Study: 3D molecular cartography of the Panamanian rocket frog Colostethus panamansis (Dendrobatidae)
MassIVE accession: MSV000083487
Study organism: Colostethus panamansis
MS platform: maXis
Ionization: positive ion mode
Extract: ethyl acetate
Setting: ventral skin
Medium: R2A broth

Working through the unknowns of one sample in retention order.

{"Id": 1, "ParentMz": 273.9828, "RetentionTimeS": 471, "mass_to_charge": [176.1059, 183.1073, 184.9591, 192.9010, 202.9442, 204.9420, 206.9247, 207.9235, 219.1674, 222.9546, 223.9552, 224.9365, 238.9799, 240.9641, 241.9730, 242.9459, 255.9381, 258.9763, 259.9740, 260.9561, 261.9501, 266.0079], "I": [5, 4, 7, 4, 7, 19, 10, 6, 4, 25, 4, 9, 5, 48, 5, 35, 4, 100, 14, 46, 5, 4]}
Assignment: Likely inorganic or metal-containing ion.

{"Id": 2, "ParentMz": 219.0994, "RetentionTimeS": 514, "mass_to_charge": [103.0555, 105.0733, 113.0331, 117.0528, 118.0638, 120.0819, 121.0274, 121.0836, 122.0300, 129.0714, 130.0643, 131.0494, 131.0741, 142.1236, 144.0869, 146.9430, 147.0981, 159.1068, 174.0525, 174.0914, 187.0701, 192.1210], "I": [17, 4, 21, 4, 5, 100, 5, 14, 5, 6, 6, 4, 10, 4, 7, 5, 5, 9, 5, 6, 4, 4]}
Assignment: No annotation.

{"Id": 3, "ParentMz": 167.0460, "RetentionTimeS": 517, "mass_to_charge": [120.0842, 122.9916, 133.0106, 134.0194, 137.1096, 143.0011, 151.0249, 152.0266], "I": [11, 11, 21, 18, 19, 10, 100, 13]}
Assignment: Formula candidates: C7H7N2O3+, score 0.18.
